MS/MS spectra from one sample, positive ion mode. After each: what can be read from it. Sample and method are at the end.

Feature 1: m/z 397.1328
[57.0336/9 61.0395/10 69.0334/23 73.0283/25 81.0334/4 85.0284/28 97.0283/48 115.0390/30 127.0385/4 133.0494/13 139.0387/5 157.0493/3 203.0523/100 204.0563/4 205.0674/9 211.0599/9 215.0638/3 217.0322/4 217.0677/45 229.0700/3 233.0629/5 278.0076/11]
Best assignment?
Precursor loses C12H20O10 to 73.0283. Small ions: 133.0494 C5H9O4+, 115.0390 C5H7O3+, 97.0283 C5H5O2+, 85.0284 C4H5O2+, 73.0283 C3H5O2+, 69.0334 C4H5O+, 57.0336 C3H5O+. No confident formula. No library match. It comes off at 79 s.

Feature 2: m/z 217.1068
[69.0697/18[C5H9+] 70.0653/4 83.0489/21[C5H7O+] 84.9595/5 89.0598/4[C4H9O2+] 101.0595/6[C5H9O2+] 111.0439/54[C6H7O2+] 111.1164/8[C8H15+] 112.0481/5 147.9028/6 155.0700/100[C8H11O3+ (loss of C2H6O2)] 173.0807/84[C8H13O4+ (loss of C2H4O)] 175.1185/6 217.1058/85[precursor]]
Which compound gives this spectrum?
Tentatively Lactone G (AA-DEG), O=C1CCCCC(=O)OCCOCCO1 (C10H16O5, [M+H]+). Confidence 0.67. It comes off at 69 s.
Candidates, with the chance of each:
- 0.67 Lactone G (AA-DEG), O=C1CCCCC(=O)OCCOCCO1 as [M+H]+
- 0.07 bis(2-hydroxyethyl) hexanedioate, O=C(CCCCC(=O)OCCO)OCCO as [M+H-H2O]+
- 0.06 6-[2-(2-hydroxyethoxy)ethoxy]-6-oxohexanoic acid, O=C(O)CCCCC(=O)OCCOCCO as [M+H-H2O]+
- 0.20 none of these

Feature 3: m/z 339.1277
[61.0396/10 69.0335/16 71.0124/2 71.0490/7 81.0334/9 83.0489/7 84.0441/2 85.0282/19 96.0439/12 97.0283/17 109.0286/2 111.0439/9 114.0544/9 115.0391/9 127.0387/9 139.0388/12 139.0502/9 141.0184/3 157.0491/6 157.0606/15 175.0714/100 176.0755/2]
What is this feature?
Tentative composition C13H23O10+. A better scan would help confirm this. Some main peaks are unassigned, so the spectrum may be mixed. It comes off at 83 s.

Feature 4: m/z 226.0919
[61.0397/37 69.0334/9[C4H5O+] 73.0280/5[C3H5O2+] 81.0333/47[C5H5O+] 85.0282/26[C4H5O2+] 96.0441/25 99.0440/8[C5H7O2+] 109.0282/19[C6H5O2+] 111.0439/10[C6H7O2+] 113.0231/12[C5H5O3+] 113.0591/4[C6H9O2+] 123.0073/6 124.0386/4 127.0388/9[C6H7O3+ (loss of CH9NO4)] 130.0497/6 131.0334/5[C5H7O4+ (loss of C2H9NO3)] 141.0545/6 152.0700/7 155.0335/100[C7H7O4+ (loss of H9NO3)] 167.0699/8 173.0437/5[C7H9O5+ (loss of 2 H2O + NH3)] 208.0602/10]
Identity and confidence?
Tentative composition C7H16NO7+. Confidence 0.79. It comes off at 82 s.

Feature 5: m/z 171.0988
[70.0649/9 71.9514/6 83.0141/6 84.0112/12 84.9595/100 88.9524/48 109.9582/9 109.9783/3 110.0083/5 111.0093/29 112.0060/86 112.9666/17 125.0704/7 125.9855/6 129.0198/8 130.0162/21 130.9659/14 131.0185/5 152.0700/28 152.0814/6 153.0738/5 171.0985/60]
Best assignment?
Small ions: 125.0704 C6H9N2O+. No confident formula. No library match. It comes off at 67 s.

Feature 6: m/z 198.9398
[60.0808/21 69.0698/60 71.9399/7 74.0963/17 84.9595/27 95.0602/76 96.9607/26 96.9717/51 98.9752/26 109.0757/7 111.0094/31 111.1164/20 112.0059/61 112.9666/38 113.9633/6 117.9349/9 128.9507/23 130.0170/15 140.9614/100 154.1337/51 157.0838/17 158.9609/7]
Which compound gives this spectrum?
No confident formula. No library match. It comes off at 64 s.

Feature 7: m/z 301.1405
[61.9784/3 76.0850/3 104.1065/5 114.8735/3 123.0438/5[C7H7O2+] 137.0303/4 137.0602/17[C8H9O2+] 139.0731/5[C6H12NaO2+] 147.0444/8[C9H7O2+] 154.0620/33[C8H10O3+•] 163.9409/4 167.0699/100[C9H11O3+] 168.0737/4 218.9101/4 227.0697/43 237.0549/16 241.0853/7 269.0805/13 301.1417/20[precursor]]
What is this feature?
Tentative composition C16H22NaO4+. Confidence 0.68. It comes off at 70 s.

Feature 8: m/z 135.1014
[55.9455/3 56.9650/8 59.0491/4 70.9800/1 73.0647/100[C4H9O+ (loss of C2H6O2)] 74.0678/3 82.0174/3 89.0596/21[C4H9O2+ (loss of C2H6O)] 91.0226/3 99.9350/26 106.0731/1 112.0460/1 117.0909/3 117.9457/4]
Annotation?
Tentatively 2-(2-Ethoxyethoxy)ethanol, CCOCCOCCO (C6H14O3, [M+H]+). Class: Organooxygen compounds. A better scan would help confirm this. Confidence 0.66. It comes off at 53 s.
Candidates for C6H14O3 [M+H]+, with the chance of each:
- 0.66 2-(2-Ethoxyethoxy)ethanol, CCOCCOCCO
- 0.34 none of these

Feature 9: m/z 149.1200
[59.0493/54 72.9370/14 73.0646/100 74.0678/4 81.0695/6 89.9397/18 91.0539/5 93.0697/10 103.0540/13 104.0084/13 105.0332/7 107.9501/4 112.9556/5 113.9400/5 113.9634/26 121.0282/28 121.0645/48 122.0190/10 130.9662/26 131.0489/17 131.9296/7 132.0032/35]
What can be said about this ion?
Small ions: 93.0697 C7H9+, 81.0695 C6H9+. No confident formula. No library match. It comes off at 49 s.

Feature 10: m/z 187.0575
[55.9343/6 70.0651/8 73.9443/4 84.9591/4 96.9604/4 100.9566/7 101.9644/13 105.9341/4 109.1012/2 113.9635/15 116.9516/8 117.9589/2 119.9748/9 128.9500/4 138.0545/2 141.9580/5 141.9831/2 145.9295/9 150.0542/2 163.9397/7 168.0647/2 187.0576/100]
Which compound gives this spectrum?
No confident formula. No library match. It comes off at 73 s.

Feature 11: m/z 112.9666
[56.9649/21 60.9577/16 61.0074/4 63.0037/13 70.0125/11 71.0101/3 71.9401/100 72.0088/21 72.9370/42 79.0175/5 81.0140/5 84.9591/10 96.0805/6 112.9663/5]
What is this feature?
No confident formula. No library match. It comes off at 55 s.

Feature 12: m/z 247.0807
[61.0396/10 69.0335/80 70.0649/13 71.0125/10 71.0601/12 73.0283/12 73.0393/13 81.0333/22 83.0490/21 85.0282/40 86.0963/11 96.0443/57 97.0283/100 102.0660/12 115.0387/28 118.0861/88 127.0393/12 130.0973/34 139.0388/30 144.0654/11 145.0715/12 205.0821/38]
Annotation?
Precursor loses C5H8O4 to 115.0387, C6H10O5 to 85.0282. Small ions: 144.0654 C6H10NO3+, 139.0388 C7H7O3+, 127.0393 C6H7O3+, 115.0387 C5H7O3+, 102.0660 C3H8N3O+, 97.0283 C5H5O2+, 96.0443 C5H6NO+, 85.0282 C4H5O2+, 83.0490 C5H7O+, 81.0333 C5H5O+, 73.0393 C2H5N2O+, 73.0283 C3H5O2+, 71.0601 C3H7N2+, 71.0125 C3H3O2+, 70.0649 C4H8N+, 69.0335 C4H5O+. No confident formula. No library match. It comes off at 79 s.

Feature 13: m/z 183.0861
[57.0338/5[C3H5O+] 61.0286/6[C2H5O2+] 69.0335/100[C4H5O+] 70.0368/4 71.0491/4[C4H7O+] 81.0335/4[C5H5O+] 83.0491/29[C5H7O+] 85.0284/17[C4H5O2+ (loss of C2H10O4)] 87.0440/34[C4H7O2+ (loss of C2H8O4)] 96.0443/34 97.0476/4 97.9687/5 99.0440/13[C5H7O2+ (loss of CH8O4)] 103.0390/3 104.1069/6 111.0440/15[C6H7O2+ (loss of H8O4)] 113.9637/9 129.0546/13[C6H9O3+ (loss of 3 H2O)] 132.0444/5 147.0650/11[C6H11O4+ (loss of 2 H2O)] 166.0977/3 183.0854/6[precursor]]
What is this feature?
[M+H]+ of C6H14O6; probably Mannitol, OCC(O)C(O)C(O)C(O)CO or a near isomer. Class: Organooxygen compounds. Confidence 0.85. It comes off at 78 s.
Candidates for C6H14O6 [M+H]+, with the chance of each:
- 0.85 Mannitol, OCC(O)C(O)C(O)C(O)CO
- 0.15 none of these

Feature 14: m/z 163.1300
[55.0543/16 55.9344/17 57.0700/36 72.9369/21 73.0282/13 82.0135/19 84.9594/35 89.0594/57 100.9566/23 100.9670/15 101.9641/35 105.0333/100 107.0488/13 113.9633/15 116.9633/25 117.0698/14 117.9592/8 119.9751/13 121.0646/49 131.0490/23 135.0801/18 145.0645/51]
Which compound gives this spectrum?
Small ions: 89.0594 C4H9O2+. Commonly read as 89.0594 (polyethylene glycol unit), though other structures fit. No confident formula. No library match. It comes off at 49 s.

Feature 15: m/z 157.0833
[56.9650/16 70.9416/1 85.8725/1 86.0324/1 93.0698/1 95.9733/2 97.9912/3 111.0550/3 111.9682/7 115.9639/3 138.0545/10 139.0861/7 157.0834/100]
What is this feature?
Tentative composition C6H14NaO3+. A better scan would help confirm this. It comes off at 68 s.

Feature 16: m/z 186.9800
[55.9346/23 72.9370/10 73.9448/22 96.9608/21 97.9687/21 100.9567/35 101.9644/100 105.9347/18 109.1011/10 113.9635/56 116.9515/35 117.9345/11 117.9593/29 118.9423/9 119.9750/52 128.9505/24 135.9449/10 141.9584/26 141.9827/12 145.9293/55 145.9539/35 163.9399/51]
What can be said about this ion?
Likely inorganic or metal-containing ion. Confidence 0.80. It comes off at 49 s.

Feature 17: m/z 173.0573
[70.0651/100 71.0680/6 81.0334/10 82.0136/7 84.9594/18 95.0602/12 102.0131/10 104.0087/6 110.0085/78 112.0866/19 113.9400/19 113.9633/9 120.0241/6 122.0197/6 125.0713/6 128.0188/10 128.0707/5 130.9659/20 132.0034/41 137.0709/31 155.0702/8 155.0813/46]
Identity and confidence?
Small ions: 125.0713 C6H9N2O+, 112.0866 C5H10N3+, 95.0602 C5H7N2+, 81.0334 C5H5O+, 70.0651 C4H8N+. Commonly read as 70.0651 (proline immonium), though other structures fit. No confident formula. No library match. It comes off at 72 s.

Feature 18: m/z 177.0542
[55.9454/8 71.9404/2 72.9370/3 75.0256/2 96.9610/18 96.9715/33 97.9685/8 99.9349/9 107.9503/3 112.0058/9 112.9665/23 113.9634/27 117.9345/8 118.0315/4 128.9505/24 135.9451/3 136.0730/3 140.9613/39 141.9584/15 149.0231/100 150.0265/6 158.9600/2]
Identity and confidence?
Tentative composition C10H9O3+. A better scan would help confirm this. Some main peaks are unassigned, so the spectrum may be mixed. It comes off at 67 s.

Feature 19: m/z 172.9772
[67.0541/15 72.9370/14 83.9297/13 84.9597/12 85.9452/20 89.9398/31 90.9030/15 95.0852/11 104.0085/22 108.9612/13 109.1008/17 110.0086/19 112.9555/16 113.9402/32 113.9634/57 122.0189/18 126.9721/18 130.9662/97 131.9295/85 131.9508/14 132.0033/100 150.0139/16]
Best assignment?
Likely inorganic or metal-containing ion. Confidence 0.80. It comes off at 50 s.

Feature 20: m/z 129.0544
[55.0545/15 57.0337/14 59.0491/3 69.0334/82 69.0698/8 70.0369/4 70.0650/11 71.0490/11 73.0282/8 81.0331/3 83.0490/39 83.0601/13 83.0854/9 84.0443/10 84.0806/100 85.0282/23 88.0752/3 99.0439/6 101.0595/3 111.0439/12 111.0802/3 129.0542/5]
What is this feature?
Precursor loses H2O to 111.0439, CH2O2 to 83.0490, C2H4O2 to 69.0334, C2H2O3 to 55.0545. Small ions: 111.0439 C6H7O2+, 99.0439 C5H7O2+, 85.0282 C4H5O2+, 84.0443 C4H6NO+, 83.0601 C4H7N2+, 83.0490 C5H7O+, 73.0282 C3H5O2+, 71.0490 C4H7O+, 69.0698 C5H9+, 69.0334 C4H5O+, 57.0337 C3H5O+, 55.0545 C4H7+. No confident formula. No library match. It comes off at 85 s.

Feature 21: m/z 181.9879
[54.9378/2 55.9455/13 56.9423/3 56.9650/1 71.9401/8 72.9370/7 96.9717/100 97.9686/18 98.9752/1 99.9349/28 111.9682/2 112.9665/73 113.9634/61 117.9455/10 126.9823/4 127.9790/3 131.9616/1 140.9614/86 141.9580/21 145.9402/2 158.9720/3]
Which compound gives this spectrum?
Likely inorganic or metal-containing ion. Confidence 0.80. It comes off at 65 s.

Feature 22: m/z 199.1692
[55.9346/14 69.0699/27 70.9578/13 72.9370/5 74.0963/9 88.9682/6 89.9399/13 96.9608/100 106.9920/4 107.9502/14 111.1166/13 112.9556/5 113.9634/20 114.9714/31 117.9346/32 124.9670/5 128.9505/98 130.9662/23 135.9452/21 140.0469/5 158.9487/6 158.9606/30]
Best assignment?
Tentative composition C12H23O2+. Some main peaks are unassigned, so the spectrum may be mixed. It comes off at 50 s.

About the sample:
Organisms in the study include: Bacteria, Fungi
Instrument: Q Exactive Plus
Material: wood shavings extract
Method: reverse phase LC-MS/MS, Q Exactive Plus
Title: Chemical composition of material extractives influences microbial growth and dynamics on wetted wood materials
